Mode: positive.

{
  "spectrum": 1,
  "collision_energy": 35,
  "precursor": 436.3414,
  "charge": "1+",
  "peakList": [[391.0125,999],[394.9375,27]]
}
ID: Best ion formula, uncertain: C26H46NO4+. A better scan would help confirm this. Some main peaks are unassigned, so the spectrum may be mixed. Eluted at 15.5 min.

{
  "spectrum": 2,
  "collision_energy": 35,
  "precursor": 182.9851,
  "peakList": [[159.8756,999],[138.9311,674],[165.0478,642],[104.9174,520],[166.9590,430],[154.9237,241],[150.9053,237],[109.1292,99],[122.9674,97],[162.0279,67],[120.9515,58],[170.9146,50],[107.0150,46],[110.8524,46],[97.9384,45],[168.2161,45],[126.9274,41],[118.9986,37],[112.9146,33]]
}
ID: Reads as inorganic or metal-containing ion. (p = 0.65). Eluted at 14.3 min.

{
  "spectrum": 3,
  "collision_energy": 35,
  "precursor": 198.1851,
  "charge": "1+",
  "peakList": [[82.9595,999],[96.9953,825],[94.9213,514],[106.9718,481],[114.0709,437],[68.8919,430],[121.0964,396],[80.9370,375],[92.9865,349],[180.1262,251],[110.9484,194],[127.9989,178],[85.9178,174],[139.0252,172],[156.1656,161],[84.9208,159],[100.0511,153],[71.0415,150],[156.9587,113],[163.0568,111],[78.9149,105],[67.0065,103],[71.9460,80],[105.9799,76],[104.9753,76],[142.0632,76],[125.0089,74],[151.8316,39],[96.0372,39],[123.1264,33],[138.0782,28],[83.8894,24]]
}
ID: Best ion formula, uncertain: C12H24NO+. Some main peaks are unassigned, so the spectrum may be mixed. Eluted at 16.6 min.

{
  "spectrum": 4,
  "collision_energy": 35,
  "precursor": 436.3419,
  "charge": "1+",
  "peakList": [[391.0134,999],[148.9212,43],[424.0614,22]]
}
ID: Best ion formula, uncertain: C26H46NO4+. Some main peaks are unassigned, so the spectrum may be mixed. Eluted at 16.5 min.

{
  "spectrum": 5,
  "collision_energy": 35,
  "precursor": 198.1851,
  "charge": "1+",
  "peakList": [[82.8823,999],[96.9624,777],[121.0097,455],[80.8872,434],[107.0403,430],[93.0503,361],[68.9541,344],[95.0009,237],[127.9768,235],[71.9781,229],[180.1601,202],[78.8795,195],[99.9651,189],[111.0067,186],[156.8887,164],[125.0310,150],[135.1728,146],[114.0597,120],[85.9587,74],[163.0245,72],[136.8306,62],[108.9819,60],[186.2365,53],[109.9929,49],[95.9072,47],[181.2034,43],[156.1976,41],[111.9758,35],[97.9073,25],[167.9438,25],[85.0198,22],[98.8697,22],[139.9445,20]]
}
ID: Best ion formula, uncertain: C12H24NO+. Some main peaks are unassigned, so the spectrum may be mixed. Eluted at 17.5 min.

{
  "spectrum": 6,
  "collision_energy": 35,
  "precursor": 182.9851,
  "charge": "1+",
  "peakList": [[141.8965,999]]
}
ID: Reads as inorganic or metal-containing ion. A better scan would help confirm this. (p = 0.78). Eluted at 13.8 min.

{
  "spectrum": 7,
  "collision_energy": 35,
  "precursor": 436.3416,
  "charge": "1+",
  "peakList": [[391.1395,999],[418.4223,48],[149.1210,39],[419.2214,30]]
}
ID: Best ion formula, uncertain: C26H46NO4+. Some main peaks are unassigned, so the spectrum may be mixed. Eluted at 14.6 min.

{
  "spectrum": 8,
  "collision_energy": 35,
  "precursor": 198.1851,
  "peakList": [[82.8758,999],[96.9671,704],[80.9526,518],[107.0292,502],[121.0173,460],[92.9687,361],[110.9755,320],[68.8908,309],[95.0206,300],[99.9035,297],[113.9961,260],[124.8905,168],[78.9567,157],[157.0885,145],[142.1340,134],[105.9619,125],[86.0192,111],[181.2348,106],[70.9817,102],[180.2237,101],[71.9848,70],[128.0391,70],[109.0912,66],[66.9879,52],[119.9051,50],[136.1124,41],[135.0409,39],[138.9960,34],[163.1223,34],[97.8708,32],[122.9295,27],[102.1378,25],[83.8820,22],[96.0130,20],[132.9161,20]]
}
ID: Best ion formula, uncertain: C12H24NO+. Some main peaks are unassigned, so the spectrum may be mixed. Eluted at 18.1 min.

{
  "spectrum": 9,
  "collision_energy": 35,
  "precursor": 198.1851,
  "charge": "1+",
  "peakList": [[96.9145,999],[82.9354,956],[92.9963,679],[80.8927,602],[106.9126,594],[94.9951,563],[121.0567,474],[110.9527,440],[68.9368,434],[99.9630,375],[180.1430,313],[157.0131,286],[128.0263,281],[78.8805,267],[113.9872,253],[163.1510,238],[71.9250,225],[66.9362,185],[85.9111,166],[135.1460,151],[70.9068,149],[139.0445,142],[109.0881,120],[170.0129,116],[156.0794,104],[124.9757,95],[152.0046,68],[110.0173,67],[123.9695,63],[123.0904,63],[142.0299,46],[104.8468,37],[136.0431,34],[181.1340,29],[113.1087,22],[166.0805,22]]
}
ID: Best ion formula, uncertain: C12H24NO+. Some main peaks are unassigned, so the spectrum may be mixed. Eluted at 15.2 min.

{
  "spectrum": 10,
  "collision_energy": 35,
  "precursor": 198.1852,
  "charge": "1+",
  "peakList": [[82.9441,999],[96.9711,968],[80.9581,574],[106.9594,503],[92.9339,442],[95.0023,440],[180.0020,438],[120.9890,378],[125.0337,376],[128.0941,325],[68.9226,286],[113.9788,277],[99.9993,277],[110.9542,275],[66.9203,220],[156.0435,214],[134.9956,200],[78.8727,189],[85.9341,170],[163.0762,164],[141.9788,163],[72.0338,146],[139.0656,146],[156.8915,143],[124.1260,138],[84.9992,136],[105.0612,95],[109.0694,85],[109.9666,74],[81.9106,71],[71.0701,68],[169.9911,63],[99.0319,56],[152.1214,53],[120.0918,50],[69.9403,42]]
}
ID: Best ion formula, uncertain: C12H24NO+. Some main peaks are unassigned, so the spectrum may be mixed. Eluted at 14.6 min.

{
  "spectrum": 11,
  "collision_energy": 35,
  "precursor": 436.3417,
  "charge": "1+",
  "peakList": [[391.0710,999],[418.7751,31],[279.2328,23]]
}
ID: Best ion formula, uncertain: C26H46NO4+. Some main peaks are unassigned, so the spectrum may be mixed. Eluted at 15.0 min.

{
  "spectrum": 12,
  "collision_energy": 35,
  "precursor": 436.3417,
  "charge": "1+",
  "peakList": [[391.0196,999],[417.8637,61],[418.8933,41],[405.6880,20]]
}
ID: Best ion formula, uncertain: C26H46NO4+. Some main peaks are unassigned, so the spectrum may be mixed. Eluted at 14.1 min.

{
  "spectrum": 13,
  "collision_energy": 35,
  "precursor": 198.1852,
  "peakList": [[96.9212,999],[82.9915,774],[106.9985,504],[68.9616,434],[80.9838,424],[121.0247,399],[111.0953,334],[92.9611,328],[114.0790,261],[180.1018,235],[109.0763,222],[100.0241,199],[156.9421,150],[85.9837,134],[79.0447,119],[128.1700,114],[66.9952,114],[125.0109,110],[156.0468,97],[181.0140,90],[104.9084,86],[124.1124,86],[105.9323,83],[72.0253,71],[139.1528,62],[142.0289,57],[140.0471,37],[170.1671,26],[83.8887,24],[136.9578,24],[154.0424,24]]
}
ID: Best ion formula, uncertain: C12H24NO+. Some main peaks are unassigned, so the spectrum may be mixed. Eluted at 17.1 min.

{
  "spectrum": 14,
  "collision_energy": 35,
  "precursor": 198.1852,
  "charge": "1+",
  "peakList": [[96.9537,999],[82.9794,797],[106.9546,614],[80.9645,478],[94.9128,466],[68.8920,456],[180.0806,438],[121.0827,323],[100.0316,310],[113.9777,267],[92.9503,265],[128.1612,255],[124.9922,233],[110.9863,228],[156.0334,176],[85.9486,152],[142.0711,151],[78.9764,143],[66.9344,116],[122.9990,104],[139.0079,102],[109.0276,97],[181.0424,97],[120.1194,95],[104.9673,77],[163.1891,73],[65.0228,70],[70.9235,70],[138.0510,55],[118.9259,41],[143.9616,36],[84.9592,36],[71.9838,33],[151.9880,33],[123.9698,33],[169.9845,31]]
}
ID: Best ion formula, uncertain: C12H24NO+. Some main peaks are unassigned, so the spectrum may be mixed. Eluted at 14.1 min.

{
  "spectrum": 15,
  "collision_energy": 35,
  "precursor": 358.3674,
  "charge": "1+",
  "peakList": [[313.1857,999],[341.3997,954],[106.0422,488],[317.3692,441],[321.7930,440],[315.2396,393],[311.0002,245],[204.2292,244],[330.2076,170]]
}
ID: Best ion formula, uncertain: C22H48NO2+. A better scan would help confirm this. Some main peaks are unassigned, so the spectrum may be mixed. Eluted at 15.3 min.

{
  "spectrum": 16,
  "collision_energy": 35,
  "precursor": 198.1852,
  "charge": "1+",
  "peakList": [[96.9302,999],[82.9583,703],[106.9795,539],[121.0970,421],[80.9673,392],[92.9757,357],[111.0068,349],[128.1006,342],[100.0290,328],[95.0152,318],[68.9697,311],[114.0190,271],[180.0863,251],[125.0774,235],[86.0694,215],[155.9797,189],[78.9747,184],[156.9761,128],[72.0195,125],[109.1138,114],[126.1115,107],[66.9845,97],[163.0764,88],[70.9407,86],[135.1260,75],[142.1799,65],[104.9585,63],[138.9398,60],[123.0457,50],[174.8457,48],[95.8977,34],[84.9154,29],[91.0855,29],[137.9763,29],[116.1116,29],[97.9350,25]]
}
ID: Best ion formula, uncertain: C12H24NO+. Some main peaks are unassigned, so the spectrum may be mixed. Eluted at 16.1 min.

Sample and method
Acquired on: LTQ-FT (Thermo Fisher Scientific)
Sample: blank injection
Study: LC-MS analysis of parsley
Accession: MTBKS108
